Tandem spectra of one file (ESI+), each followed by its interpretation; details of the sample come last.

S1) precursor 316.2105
tall (above 40% of base peak):
102.0913 [C5H12NO+]	316.2113 [C16H30NO5+ (precursor)]
medium (10-40%):
72.0810 [C4H10N+]	87.0441 [C4H7O2+]	116.0706 [C5H10NO2+]	123.1168 [C9H15+ (loss of C7H15NO5)]	171.1492	173.1283
short (below 10%):
62.0604 [C2H8NO+]	70.0653	81.0702 [C6H9+]	84.0807 [C5H10N+]	86.0964 [C5H12N+]	95.0853	115.0391 [C5H7O3+]	123.0918	128.1068	149.0599 [C9H9O2+ (loss of C7H21NO3)]	199.1441	216.1233	232.9277
-> C16H30NO5+; most likely C16H29NO5 as [M+H]+. No structure assigned. This scan alone may not settle the call. Retention 120 s.
Possible structures for C16H29NO5 [M+H]+ (probability): COC(=O)CCC(=O)OCCN1C(C)(C)CC(O)CC1(C)C 0.40; C=C(CC(=O)OC)OOCCN1C(C)(C)CC(O)CC1(C)C 0.05; COC(=O)CCC(=O)OCCN1C(C)(C)CCC(O)C1(C)C 0.03; something else 0.52

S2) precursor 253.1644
tall (above 40% of base peak):
87.0441 [C4H7O2+ (loss of C7H18O4)]	234.9516
medium (10-40%):
59.0496 [C3H7O+ (loss of C8H18O5)]	89.0598 [C4H9O2+ (loss of C7H16O4)]	103.0753 [C5H11O2+ (loss of C6H14O4)]	133.0858	203.0227	230.9292	248.9406
short (below 10%):
57.0703 [C4H9+ (loss of C7H16O6)]	71.0857 [C5H11+ (loss of C6H14O6)]	73.0287 [C3H5O2+ (loss of C8H20O4)]	79.0543	84.9599	103.0390 [C4H7O3+ (loss of C7H18O3)]	147.1015	175.0275	185.0121	203.9341	212.9400	217.9320	221.0333	226.9362	235.9509	237.1328
-> Tentatively 2,5,8,11,14-Pentaoxahexadecan-16-ol, COCCOCCOCCOCCOCCO (C11H24O6, [M+H]+). Retention 112 s.
Possible structures for C11H24O6 [M+H]+ (probability): 2,5,8,11,14-Pentaoxahexadecan-16-ol, COCCOCCOCCOCCOCCO 0.55; something else 0.45

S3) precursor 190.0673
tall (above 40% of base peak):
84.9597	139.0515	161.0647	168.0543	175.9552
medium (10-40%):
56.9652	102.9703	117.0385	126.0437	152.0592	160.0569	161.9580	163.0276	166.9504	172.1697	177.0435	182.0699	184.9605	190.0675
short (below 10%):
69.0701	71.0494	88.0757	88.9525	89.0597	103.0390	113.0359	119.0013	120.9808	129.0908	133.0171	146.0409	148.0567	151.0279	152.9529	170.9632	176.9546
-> Precursor loses CH2O to 160.0569. Small ions: 129.0908 C7H13O2+, 89.0597 C4H9O2+, 88.0757 C4H10NO+. Retention 117 s.

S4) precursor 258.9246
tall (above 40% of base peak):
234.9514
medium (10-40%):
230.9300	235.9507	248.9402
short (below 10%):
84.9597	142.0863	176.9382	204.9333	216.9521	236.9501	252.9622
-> Reads as inorganic or metal-containing ion. Retention 119 s.

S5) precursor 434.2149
tall (above 40% of base peak):
89.0597 [C4H9O2+]	109.0048 [C2H6O3P+]	133.0859	135.0204 [C4H8O3P+]	417.1885 [C16H34O10P+ (loss of NH3)]
medium (10-40%):
153.0315 [C4H10O4P+]	179.0466 [C6H12O4P+]
short (below 10%):
81.0699 [C6H9+]	87.0443	90.0631	90.9769	134.0894	177.1118 [C8H17O4+]	177.1634 [C13H21+]	197.0569 [C6H14O5P+]	241.0835 [C8H18O6P+ (loss of C8H19NO4)]	285.1108	329.1368 [C12H26O8P+ (loss of C4H11NO2)]	417.7994
-> C16H37NO10P+; most likely C16H33O10P as [M+NH4]+. No structure assigned. Retention 119 s.
Possible structures for C16H33O10P [M+NH4]+ (probability): O=P1(O)CCOCCOCCOCCOCCOCCOCCOCCO1 (in silico) 0.18; something else 0.82

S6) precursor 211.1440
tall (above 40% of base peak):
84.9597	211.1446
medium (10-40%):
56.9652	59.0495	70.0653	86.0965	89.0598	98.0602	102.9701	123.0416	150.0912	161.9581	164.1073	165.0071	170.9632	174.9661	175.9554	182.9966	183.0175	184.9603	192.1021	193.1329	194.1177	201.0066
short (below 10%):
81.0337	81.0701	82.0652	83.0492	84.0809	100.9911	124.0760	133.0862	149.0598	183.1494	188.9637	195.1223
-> The ion is C11H19N2O2+. Some main peaks are unassigned, so the spectrum may be mixed. Retention 117 s.

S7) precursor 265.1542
tall (above 40% of base peak):
72.0811 [C4H10N+ (loss of C10H11NO3)]
medium (10-40%):
116.0706 [C5H10NO2+ (loss of C9H11NO)]	120.0807 [C8H10N+ (loss of C6H11NO3)]	135.0031	166.0862 [C9H12NO2+ (loss of C5H9NO)]
short (below 10%):
55.0547 [C4H7+]	89.0599	117.0740	121.0841	259.0524	265.1559 [C14H21N2O3+ (precursor)]
-> Likely Valylphenylalanine, CC(C)C(N)C(=O)NC(Cc1ccccc1)C(=O)O or a close isomer (C14H20N2O3, [M+H]+). Likely class: Carboxylic acids and derivatives. Retention 121 s.
Possible structures for C14H20N2O3 [M+H]+ (probability): Valylphenylalanine, CC(C)C(N)C(=O)NC(Cc1ccccc1)C(=O)O 0.74; something else 0.26

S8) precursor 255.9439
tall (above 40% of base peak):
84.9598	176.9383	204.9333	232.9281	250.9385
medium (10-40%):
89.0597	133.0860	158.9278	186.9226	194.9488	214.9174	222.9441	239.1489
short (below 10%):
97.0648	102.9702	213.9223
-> Reads as inorganic or metal-containing ion. Retention 115 s.

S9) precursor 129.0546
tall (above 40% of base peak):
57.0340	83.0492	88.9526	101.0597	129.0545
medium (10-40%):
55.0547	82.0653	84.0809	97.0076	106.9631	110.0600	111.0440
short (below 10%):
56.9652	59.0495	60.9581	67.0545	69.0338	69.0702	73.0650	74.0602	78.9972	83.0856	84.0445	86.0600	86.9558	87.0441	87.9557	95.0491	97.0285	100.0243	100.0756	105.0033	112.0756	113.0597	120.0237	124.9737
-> Precursor loses H2O to 111.0440, CO to 101.0597, CH2O2 to 83.0492, C2H2O3 to 55.0547. Small ions: 113.0597 C6H9O2+, 111.0440 C6H7O2+, 101.0597 C5H9O2+, 97.0285 C5H5O2+, 95.0491 C6H7O+, 87.0441 C4H7O2+, 83.0492 C5H7O+, 69.0702 C5H9+, 69.0338 C4H5O+, 67.0545 C5H7+, 57.0340 C3H5O+, 55.0547 C4H7+. Retention 118 s.

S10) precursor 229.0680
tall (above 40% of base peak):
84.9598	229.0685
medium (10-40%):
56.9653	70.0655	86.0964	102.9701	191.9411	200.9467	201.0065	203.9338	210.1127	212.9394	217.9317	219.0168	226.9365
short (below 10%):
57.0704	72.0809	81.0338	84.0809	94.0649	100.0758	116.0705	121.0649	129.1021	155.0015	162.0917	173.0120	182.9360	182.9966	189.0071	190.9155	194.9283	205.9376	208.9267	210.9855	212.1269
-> Small ions: 94.0649 C6H8N+, 70.0655 C4H8N+, 57.0704 C4H9+. Retention 113 s.

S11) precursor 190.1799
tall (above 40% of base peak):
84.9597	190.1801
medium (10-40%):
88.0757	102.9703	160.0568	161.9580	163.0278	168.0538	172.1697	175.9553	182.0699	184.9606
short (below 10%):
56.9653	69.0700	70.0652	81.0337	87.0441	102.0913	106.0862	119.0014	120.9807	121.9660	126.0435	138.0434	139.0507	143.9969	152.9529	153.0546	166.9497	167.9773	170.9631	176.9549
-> C10H24NO2+; most likely C10H20O2 as [M+NH4]+. No structure assigned. Some main peaks are unassigned, so the spectrum may be mixed. Retention 111 s.

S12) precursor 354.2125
tall (above 40% of base peak):
73.0286 [C3H5O2+]	88.0758 [C4H10NO+]	88.1121 [C5H14N+]	89.0597 [C4H9O2+]	103.0391 [C4H7O3+]
medium (10-40%):
81.0700 [C6H9+]	87.0441 [C4H7O2+]	116.0702 [C5H10NO2+]	133.0858	160.0970 [C7H14NO3+ (loss of C8H18O5)]	204.1229 [C9H18NO4+ (loss of C6H14O4)]	290.8966	308.9041
short (below 10%):
57.0705 [C4H9+]	72.0809 [C4H10N+]	77.0745	90.9766	93.0703 [C7H9+]	103.0751 [C5H11O2+]	239.1493 [C10H23O6+ (loss of C5H9NO2)]	281.8604
-> C15H32NO8+; most likely C15H31NO8 as [M+H]+. No structure assigned. Likely class: Carboxylic acids and derivatives. Retention 112 s.
Possible structures for C15H31NO8 [M+H]+ (probability): NCCOCCOCCOCCOCCOCCOCCC(=O)O 0.23; something else 0.77

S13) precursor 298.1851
tall (above 40% of base peak):
73.0286 [C3H5O2+]	87.0441 [C4H7O2+]
medium (10-40%):
89.0597 [C4H9O2+]	103.0390 [C4H7O3+ (loss of C8H21NO4)]	175.0966
short (below 10%):
59.0496 [C3H7O+]	79.0543	103.0754 [C5H11O2+ (loss of C7H17NO5)]	131.0337	131.0703 [C6H11O3+ (loss of C6H17NO4)]	133.0858	163.0968	195.1228 [C8H19O5+ (loss of C4H9NO2)]	235.1180	253.1277	281.1233
-> C12H28NO7+; most likely C12H24O7 as [M+NH4]+. No structure assigned. This scan alone may not settle the call. Retention 114 s.
Possible structures for C12H24O7 [M+NH4]+ (probability): O=CCOCCOCCOCCOCCOCCO 0.16; 1,4,7,10,13,16-hexaoxacyclooctadecan-2-ol, OC1COCCOCCOCCOCCOCCO1 0.05; something else 0.79

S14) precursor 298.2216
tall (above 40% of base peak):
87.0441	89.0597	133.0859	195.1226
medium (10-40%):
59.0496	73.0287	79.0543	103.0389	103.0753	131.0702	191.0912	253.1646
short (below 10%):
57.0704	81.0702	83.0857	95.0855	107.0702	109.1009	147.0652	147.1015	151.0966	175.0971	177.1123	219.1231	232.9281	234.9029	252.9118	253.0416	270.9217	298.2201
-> Precursor loses C2H7N to 253.1646. Small ions: 151.0966 C6H15O4+, 107.0702 C4H11O3+, 95.0855 C7H11+, 89.0597 C4H9O2+, 87.0441 C4H7O2+, 81.0702 C6H9+, 79.0543 C6H7+, 73.0287 C3H5O2+, 59.0496 C3H7O+, 57.0704 C4H9+. Retention 121 s.

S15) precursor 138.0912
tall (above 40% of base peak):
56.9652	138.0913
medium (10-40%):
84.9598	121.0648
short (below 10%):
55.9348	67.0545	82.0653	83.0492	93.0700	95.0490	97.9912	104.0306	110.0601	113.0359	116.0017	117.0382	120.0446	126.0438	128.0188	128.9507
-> The ion is C8H12NO+. Some main peaks are unassigned, so the spectrum may be mixed. Retention 117 s.

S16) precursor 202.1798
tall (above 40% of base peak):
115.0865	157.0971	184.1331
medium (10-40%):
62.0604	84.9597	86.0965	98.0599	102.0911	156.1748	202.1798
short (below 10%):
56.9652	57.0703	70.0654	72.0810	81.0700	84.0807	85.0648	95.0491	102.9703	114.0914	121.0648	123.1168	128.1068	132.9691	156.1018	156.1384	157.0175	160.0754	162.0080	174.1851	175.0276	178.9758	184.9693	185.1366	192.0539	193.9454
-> C11H24NO2+; most likely C11H23NO2 as [M+H]+. No structure assigned. Some main peaks are unassigned, so the spectrum may be mixed. Retention 114 s.

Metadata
Sample origin: Homo sapiens
Mass spectrometer: Q Exactive
Study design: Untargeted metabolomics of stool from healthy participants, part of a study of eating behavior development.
Material: stool
Method: C18 RP-UHPLC, Q Exactive, positive mode
Extract: ethanol-water (9:1)
Clinical group: healthy
Study: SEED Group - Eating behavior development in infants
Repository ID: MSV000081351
